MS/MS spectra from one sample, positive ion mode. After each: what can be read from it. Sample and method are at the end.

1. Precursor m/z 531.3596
[133.0851, 1.000], [359.2043, 0.883] C18H31O7+, [277.2146, 0.684] C18H29O2+, [165.0901, 0.651] C10H13O2+, [121.0639, 0.557] C8H9O+, [209.1160, 0.357] C12H17O3+, [233.1884, 0.348] C16H25O+, [177.1110, 0.307], [471.3280, 0.269] C26H47O7+ loss of CH4N2O, [271.1526, 0.133] C14H23O5+
Annotation?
Ion formula probably C27H51N2O8+. Confidence 0.58. It comes off at 734 s.
Chance of each structure for C27H47NO8 [M+NH4]+: 0.20 CC(C)(C)CC(C)(C)c1ccc(OCCOCCOCCOCCOCCOCCOC(N)=O)cc1 (in silico) | 0.80 not listed

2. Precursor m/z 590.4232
[133.0852, 1.000], [103.0382, 0.855] C4H7O3+, [291.2303, 0.730] C19H31O2+, [247.2044, 0.521] C17H27O+, [165.0902, 0.474] C10H13O2+, [121.0641, 0.401] C8H9O+, [277.2148, 0.276] C18H29O2+, [177.1111, 0.266], [147.0797, 0.206] C10H11O+, [233.1887, 0.192] C16H25O+
Which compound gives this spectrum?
Tentatively CCCCCCCCCc1ccc(OCCOCCOCCOCCOCCOCCOCCOCCO)cc1 or a related isomer (C31H56O9, [M+NH4]+). Confidence 0.52. It comes off at 735 s.
Chance of each structure for C31H56O9 [M+NH4]+: 0.16 CCCCCCCCCc1ccc(OCCOCCOCCOCCOCCOCCOCCOCCO)cc1 | 0.06 CCCCCCC(C)(C)c1ccc(OCCOCCOCCOCCOCCOCCOCCOCCO)cc1 | 0.04 CCC(C)CCC(CC)c1ccc(OCCOCCOCCOCCOCCOCCOCCOCCO)cc1 | 0.04 CCCCC(CCCC)c1ccc(OCCOCCOCCOCCOCCOCCOCCOCCO)cc1 | 0.03 CCCCCC(C)(CC)c1ccc(OCCOCCOCCOCCOCCOCCOCCOCCO)cc1 | 0.67 not listed

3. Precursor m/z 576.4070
[133.0852, 1.000] C6H13O3+, [277.2149, 0.913] C18H29O2+, [233.1888, 0.454] C16H25O+, [165.0902, 0.387] C10H13O2+, [177.1112, 0.290] C8H17O4+, [121.0641, 0.261] C8H9O+, [209.1162, 0.177] C12H17O3+, [147.0797, 0.144] C10H11O+, [447.2566, 0.132] C22H39O9+, [321.2407, 0.101]
Best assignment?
[M+NH4]+ of C30H54O9; best candidate, uncertain: Anapoe-X-114, CC(C)(C)CC(C)(C)c1ccc(OCCOCCOCCOCCOCCOCCOCCOCCO)cc1. Class: Benzene and substituted derivatives. Confidence 0.61. It comes off at 738 s.
Chance of each structure for C30H54O9 [M+NH4]+: 0.61 Anapoe-X-114, CC(C)(C)CC(C)(C)c1ccc(OCCOCCOCCOCCOCCOCCOCCOCCO)cc1 | 0.39 not listed

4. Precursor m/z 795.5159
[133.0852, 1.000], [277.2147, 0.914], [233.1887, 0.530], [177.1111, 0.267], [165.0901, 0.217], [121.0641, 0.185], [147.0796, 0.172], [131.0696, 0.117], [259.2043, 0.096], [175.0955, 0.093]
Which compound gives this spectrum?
Low-mass fragments fit 133.0852 C6H13O3+, 131.0696 C6H11O3+, 121.0641 C8H9O+. Often a marker: 133.0852 (polyethylene glycol unit); isomers are possible. It comes off at 738 s.

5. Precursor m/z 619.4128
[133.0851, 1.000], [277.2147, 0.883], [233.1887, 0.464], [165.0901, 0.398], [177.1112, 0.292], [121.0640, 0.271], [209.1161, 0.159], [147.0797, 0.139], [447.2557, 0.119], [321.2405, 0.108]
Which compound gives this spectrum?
Low-mass fragments fit 133.0851 C6H13O3+, 121.0640 C8H9O+. Often a marker: 133.0851 (polyethylene glycol unit); isomers are possible. Ranked ion formulas (unconfirmed): C31H59N2O10+, score 0.19. It comes off at 740 s.

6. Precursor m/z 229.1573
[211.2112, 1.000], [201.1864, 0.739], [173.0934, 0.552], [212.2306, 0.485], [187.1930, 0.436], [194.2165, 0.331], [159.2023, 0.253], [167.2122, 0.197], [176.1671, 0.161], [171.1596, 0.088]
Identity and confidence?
Ion formula C16H21O+; adduct and structure open. A better scan would help confirm this. Some main peaks are unassigned, so the spectrum may be mixed. It comes off at 742 s.

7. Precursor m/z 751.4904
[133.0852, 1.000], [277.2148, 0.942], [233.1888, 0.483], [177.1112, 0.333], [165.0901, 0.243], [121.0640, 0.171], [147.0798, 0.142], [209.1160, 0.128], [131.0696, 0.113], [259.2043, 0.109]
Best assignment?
Low-mass fragments fit 133.0852 C6H13O3+, 131.0696 C6H11O3+, 121.0640 C8H9O+. Often a marker: 133.0852 (polyethylene glycol unit); isomers are possible. Ranked ion formulas (unconfirmed): C37H71N2O13+, score 0.25. It comes off at 743 s.

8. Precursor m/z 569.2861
[135.0797, 1.000] C9H11O+, [285.1471, 0.250] C18H21O3+, [325.1782, 0.249] C21H25O3+, [173.0952, 0.124] C12H13O+, [133.0642, 0.091] C9H9O+, [107.0485, 0.073] C7H7O+, [191.1058, 0.032], [569.2869, 0.021] C36H41O6+ (precursor), [147.0798, 0.020], [105.0691, 0.016]
What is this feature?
Tentatively CC(C)(c1ccc(O)cc1)c1ccc(OCC(O)COc2ccc(C(C)(C)c3ccc(OCC4CO4)cc3)cc2)cc1 or a related isomer (C36H40O6, [M+H]+). Class: Benzene and substituted derivatives. Confidence 0.51. It comes off at 744 s.
Chance of each structure for C36H40O6 [M+H]+: 0.30 CC1(C)c2ccc(cc2)OCC(O)COc2ccc(cc2)C(C)(C)c2ccc(cc2)OCC(O)COc2ccc1cc2 | 0.25 CC(C)(c1ccc(O)cc1)c1ccc(OCC(O)COc2ccc(C(C)(C)c3ccc(OCC4CO4)cc3)cc2)cc1 | 0.45 not listed

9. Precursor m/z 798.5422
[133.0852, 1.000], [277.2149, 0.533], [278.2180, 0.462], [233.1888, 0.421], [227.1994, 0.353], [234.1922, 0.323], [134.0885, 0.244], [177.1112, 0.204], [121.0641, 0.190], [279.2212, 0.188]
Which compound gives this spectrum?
Ion formula probably C40H78NO14+. What was isolated is the M+2 isotope of that ion. Confidence 0.68. It comes off at 748 s.

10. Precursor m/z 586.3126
[135.0797, 1.000] C9H11O+, [569.2872, 0.648] C36H41O6+ loss of NH3, [325.1782, 0.522] C21H25O3+, [285.1471, 0.498] C18H21O3+, [133.0641, 0.149] C9H9O+, [173.0952, 0.122] C12H13O+, [419.2198, 0.096] C27H31O4+, [191.1058, 0.052] C12H15O2+, [107.0485, 0.037], [457.2359, 0.022]
Annotation?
Tentatively CC(C)(c1ccc(O)cc1)c1ccc(OCC(O)COc2ccc(C(C)(C)c3ccc(OCC4CO4)cc3)cc2)cc1 or a related isomer (C36H40O6, [M+NH4]+). Class: Benzene and substituted derivatives. Confidence 0.50. It comes off at 750 s.
Chance of each structure for C36H40O6 [M+NH4]+: 0.39 CC(C)(c1ccc(O)cc1)c1ccc(OCC(O)COc2ccc(C(C)(C)c3ccc(OCC4CO4)cc3)cc2)cc1 | 0.32 CC1(C)c2ccc(cc2)OCC(O)COc2ccc(cc2)C(C)(C)c2ccc(cc2)OCC(O)COc2ccc1cc2 | 0.29 not listed

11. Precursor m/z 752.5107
[133.0852, 1.000] C6H13O3+, [277.2148, 0.610] C18H29O2+, [278.2180, 0.489], [233.1887, 0.421] C16H25O+, [234.1922, 0.282], [177.1112, 0.221] C8H17O4+, [165.0902, 0.197] C10H13O2+, [121.0641, 0.180] C8H9O+, [134.0885, 0.173], [147.0797, 0.159] C10H11O+
Annotation?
Tentatively CCCCCCCCc1ccc(OCCOCCOCCOCCOCCOCCOCCOCCOCCOCCOCCOCCO)cc1 or a related isomer (C38H70O13, [M+NH4]+). Confidence 0.51. It comes off at 751 s.
Chance of each structure for C38H70O13 [M+NH4]+: 0.12 CCCCCCCCc1ccc(OCCOCCOCCOCCOCCOCCOCCOCCOCCOCCOCCOCCO)cc1 | 0.12 CC(C)(C)CC(C)(C)c1ccc(OCCOCCOCCOCCOCCOCCOCCOCCOCCOCCOCCOCCO)cc1 | 0.76 not listed

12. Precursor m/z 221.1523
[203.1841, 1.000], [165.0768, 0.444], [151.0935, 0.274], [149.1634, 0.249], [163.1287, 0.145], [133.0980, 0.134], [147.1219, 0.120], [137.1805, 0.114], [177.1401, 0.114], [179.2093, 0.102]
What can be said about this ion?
Ion formula C14H21O2+; adduct and structure open. A better scan would help confirm this. Some main peaks are unassigned, so the spectrum may be mixed. It comes off at 753 s.

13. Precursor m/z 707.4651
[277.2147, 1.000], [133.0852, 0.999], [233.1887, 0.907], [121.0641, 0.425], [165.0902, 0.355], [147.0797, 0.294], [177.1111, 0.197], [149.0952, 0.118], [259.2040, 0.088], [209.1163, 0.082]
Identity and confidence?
Low-mass fragments fit 149.0952 C10H13O+, 133.0852 C6H13O3+, 121.0641 C8H9O+. Often a marker: 133.0852 (polyethylene glycol unit); isomers are possible. Ranked ion formulas (unconfirmed): C40H67O10+, score 0.15; C35H67N2O12+, score 0.12. It comes off at 753 s.

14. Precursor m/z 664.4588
[133.0851, 1.000] C6H13O3+, [278.2179, 0.594], [277.2147, 0.554] C18H29O2+, [233.1887, 0.369] C16H25O+, [234.1921, 0.320], [177.1111, 0.289] C8H17O4+, [165.0901, 0.255] C10H13O2+, [134.0884, 0.212], [121.0640, 0.201] C8H9O+, [563.3668, 0.188]
Identity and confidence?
Tentatively Oxtoxynol-10, CC(C)(C)CC(C)(C)c1ccc(OCCOCCOCCOCCOCCOCCOCCOCCOCCOCCO)cc1 or a related isomer (C34H62O11, [M+NH4]+). Class: Benzene and substituted derivatives. Confidence 0.51. It comes off at 755 s.
Chance of each structure for C34H62O11 [M+NH4]+: 0.36 Oxtoxynol-10, CC(C)(C)CC(C)(C)c1ccc(OCCOCCOCCOCCOCCOCCOCCOCCOCCOCCO)cc1 | 0.08 CCCCCCCCc1ccc(OCCOCCOCCOCCOCCOCCOCCOCCOCCOCCO)cc1 | 0.05 CCCCCC(C)(C)c1ccc(OCCOCCOCCOCCOCCOCCOCCOCCOCCOCCO)cc1 | 0.51 not listed

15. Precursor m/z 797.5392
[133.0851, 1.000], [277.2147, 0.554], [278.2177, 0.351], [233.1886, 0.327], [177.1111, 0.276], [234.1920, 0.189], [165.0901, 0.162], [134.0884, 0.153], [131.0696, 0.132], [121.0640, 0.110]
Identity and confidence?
Ion formula probably C40H78NO14+. What was isolated is the M+1 isotope of that ion. Confidence 0.56. It comes off at 757 s.

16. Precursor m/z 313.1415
[191.1057, 1.000] C12H15O2+, [135.0798, 0.436] C9H11O+, [284.2934, 0.432], [149.0590, 0.348] C9H9O2+, [163.1110, 0.265] C11H15O+, [285.2968, 0.209], [107.0484, 0.112] C7H7O+, [163.0746, 0.079] C10H11O2+, [270.2777, 0.079], [313.1395, 0.054] C19H21O4+ (precursor)
What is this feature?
Likely formula C19H20O4 ([M+H]+, ion C19H21O4+). Confidence 0.86. It comes off at 760 s.

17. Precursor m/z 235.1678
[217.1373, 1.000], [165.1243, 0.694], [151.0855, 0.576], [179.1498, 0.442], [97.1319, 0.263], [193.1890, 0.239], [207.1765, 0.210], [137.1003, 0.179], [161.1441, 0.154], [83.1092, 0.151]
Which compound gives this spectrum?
Ion formula C15H23O2+; adduct and structure open. A better scan would help confirm this. Some main peaks are unassigned, so the spectrum may be mixed. It comes off at 764 s.

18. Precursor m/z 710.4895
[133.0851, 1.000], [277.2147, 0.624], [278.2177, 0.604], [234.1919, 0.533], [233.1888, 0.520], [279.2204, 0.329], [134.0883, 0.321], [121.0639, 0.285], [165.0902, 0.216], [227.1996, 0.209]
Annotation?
Low-mass fragments fit 133.0851 C6H13O3+, 121.0639 C8H9O+. Often a marker: 133.0851 (polyethylene glycol unit); isomers are possible. It comes off at 766 s.

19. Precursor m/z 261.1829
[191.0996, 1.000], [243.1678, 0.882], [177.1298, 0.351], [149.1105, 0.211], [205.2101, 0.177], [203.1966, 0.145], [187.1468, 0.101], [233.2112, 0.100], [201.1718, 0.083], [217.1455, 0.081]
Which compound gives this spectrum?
Ion formula probably C17H25O2+. Some main peaks are unassigned, so the spectrum may be mixed. It comes off at 768 s.

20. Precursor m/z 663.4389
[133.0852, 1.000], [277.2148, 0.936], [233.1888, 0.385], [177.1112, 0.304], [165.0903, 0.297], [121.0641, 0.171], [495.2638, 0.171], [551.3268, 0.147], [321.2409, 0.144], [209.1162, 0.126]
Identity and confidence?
Low-mass fragments fit 165.0903 C10H13O2+, 133.0852 C6H13O3+, 121.0641 C8H9O+. Often a marker: 133.0852 (polyethylene glycol unit); isomers are possible. It comes off at 769 s.

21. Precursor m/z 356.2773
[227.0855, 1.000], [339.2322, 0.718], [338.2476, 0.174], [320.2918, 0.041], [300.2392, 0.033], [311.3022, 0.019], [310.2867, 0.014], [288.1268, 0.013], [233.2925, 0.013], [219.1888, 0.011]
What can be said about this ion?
Ion formula C20H38NO4+; adduct and structure open. A better scan would help confirm this. Some main peaks are unassigned, so the spectrum may be mixed. It comes off at 771 s.

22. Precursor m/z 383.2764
[121.0641, 1.000] C8H9O+, [165.0902, 0.527] C10H13O2+, [133.0851, 0.261], [149.0590, 0.248] C9H9O2+, [233.1886, 0.182] C16H25O+, [271.1519, 0.135] C14H23O5+, [147.0798, 0.114] C10H11O+, [327.0760, 0.108], [277.2155, 0.091] C18H29O2+, [209.1162, 0.091] C12H17O3+
Best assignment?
Likely Triton X-45(n=4), CC(C)(C)CC(C)(C)c1ccc(OCCOCCOCCOCCO)cc1 (C22H38O5, [M+H]+). Class: Benzene and substituted derivatives. Confidence 0.74. It comes off at 772 s.
Chance of each structure for C22H38O5 [M+H]+: 0.74 Triton X-45(n=4), CC(C)(C)CC(C)(C)c1ccc(OCCOCCOCCOCCO)cc1 | 0.26 not listed

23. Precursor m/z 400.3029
[271.1524, 1.000] C14H23O5+, [199.0718, 0.466], [165.0902, 0.361] C10H13O2+, [133.0852, 0.261], [121.0639, 0.237] C8H9O+, [200.0755, 0.237], [143.0089, 0.115], [209.1171, 0.101], [400.3072, 0.097] C22H42NO5+ (precursor), [300.1624, 0.095]
What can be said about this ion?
[M+NH4]+ of C22H38O5; best candidate, uncertain: Triton X-45(n=4), CC(C)(C)CC(C)(C)c1ccc(OCCOCCOCCOCCO)cc1. Class: Benzene and substituted derivatives. Confidence 0.70. It comes off at 774 s.
Chance of each structure for C22H38O5 [M+NH4]+: 0.70 Triton X-45(n=4), CC(C)(C)CC(C)(C)c1ccc(OCCOCCOCCOCCO)cc1 | 0.30 not listed

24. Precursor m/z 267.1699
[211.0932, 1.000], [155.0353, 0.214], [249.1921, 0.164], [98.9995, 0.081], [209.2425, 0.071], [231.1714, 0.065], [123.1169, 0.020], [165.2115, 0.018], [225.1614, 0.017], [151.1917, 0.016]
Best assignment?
Ion formula C12H28O4P+; adduct and structure open. A better scan would help confirm this. Some main peaks are unassigned, so the spectrum may be mixed. It comes off at 779 s.

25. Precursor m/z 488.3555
[133.0852, 1.000], [277.2149, 0.865], [359.2045, 0.860] C18H31O7+, [165.0902, 0.737] C10H13O2+, [121.0641, 0.457] C8H9O+, [233.1888, 0.411] C16H25O+, [209.1162, 0.326] C12H17O3+, [177.1112, 0.323], [471.3286, 0.167] C26H47O7+ loss of NH3, [147.0797, 0.122] C10H11O+
Best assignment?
Likely CC(C)(C)CC(C)(C)c1ccc(OCCOCCOCCOCCOCCOCCO)cc1 (C26H46O7, [M+NH4]+). Class: Benzene and substituted derivatives. Confidence 0.73. It comes off at 781 s.
Chance of each structure for C26H46O7 [M+NH4]+: 0.73 CC(C)(C)CC(C)(C)c1ccc(OCCOCCOCCOCCOCCOCCO)cc1 | 0.27 not listed

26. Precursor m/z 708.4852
[133.0852, 1.000] C6H13O3+, [277.2148, 0.570] C18H29O2+, [278.2178, 0.483], [233.1886, 0.404] C16H25O+, [234.1921, 0.302], [177.1112, 0.220] C8H17O4+, [134.0884, 0.197], [165.0902, 0.196] C10H13O2+, [121.0642, 0.188] C8H9O+, [147.0799, 0.115] C10H11O+
Best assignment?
Tentatively CCCCCCCCc1ccc(OCCOCCOCCOCCOCCOCCOCCOCCOCCOCCOCCO)cc1 or a related isomer (C36H66O12, [M+NH4]+). Confidence 0.51. It comes off at 783 s.
Chance of each structure for C36H66O12 [M+NH4]+: 0.21 CCCCCCCCc1ccc(OCCOCCOCCOCCOCCOCCOCCOCCOCCOCCOCCO)cc1 | 0.19 Octoxynol-11, CC(C)(C)CC(C)(C)c1ccc(OCCOCCOCCOCCOCCOCCOCCOCCOCCOCCOCCO)cc1 | 0.60 not listed

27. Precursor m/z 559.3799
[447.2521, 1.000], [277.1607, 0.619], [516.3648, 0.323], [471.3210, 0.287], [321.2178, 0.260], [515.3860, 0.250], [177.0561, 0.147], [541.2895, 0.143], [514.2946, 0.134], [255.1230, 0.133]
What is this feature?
Ion formula C30H55O9+; adduct and structure open. A better scan would help confirm this. Some main peaks are unassigned, so the spectrum may be mixed. It comes off at 786 s.

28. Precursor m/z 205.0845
[177.1264, 1.000], [135.0798, 0.609] C9H11O+ loss of C3H2O2, [177.0901, 0.591] C11H13O2+ loss of CO, [205.0860, 0.303] C12H13O3+ (precursor), [149.0952, 0.225] C10H13O+ loss of C2O2, [149.1316, 0.220], [135.1162, 0.215], [121.1002, 0.136] C9H13+ loss of C3O3, [163.1104, 0.123], [107.0488, 0.110] C7H7O+ loss of C5H6O2
Which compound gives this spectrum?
Ion formula probably C12H13O3+. Confidence 0.71. It comes off at 788 s.

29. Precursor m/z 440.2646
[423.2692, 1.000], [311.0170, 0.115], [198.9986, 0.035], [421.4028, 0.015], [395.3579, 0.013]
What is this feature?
Ion formula C20H42NO7S+; adduct and structure open. A better scan would help confirm this. Some main peaks are unassigned, so the spectrum may be mixed. It comes off at 789 s.

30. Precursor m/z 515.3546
[403.2319, 1.000] C20H35O8+, [321.2453, 0.350], [277.1841, 0.162], [506.5192, 0.129], [427.3708, 0.127], [470.3090, 0.094], [471.3951, 0.077], [133.0516, 0.077], [177.0989, 0.074], [472.3461, 0.061]
What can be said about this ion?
[M+H]+ of C28H50O8; best candidate, uncertain: CC(C)(C)CC(C)(C)c1ccc(OCCOCCOCCOCCOCCOCCOCCO)cc1. Class: Benzene and substituted derivatives. A better scan would help confirm this. Confidence 0.61. It comes off at 792 s.
Chance of each structure for C28H50O8 [M+H]+: 0.61 CC(C)(C)CC(C)(C)c1ccc(OCCOCCOCCOCCOCCOCCOCCO)cc1 | 0.03 CCCCCCCCc1ccc(OCCOCCOCCOCCOCCOCCOCCO)cc1 | 0.36 not listed

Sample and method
Organism: Homo sapiens
Instrument: LTQ Orbitrap Velos
Study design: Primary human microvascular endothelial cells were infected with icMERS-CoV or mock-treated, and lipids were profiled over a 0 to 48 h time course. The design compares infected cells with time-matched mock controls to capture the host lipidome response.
Treatment: mock infection
Time: 24 h
Material: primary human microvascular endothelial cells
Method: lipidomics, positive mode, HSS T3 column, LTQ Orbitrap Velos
Extract: MPLEx chloroform phase (lipids)
Dataset: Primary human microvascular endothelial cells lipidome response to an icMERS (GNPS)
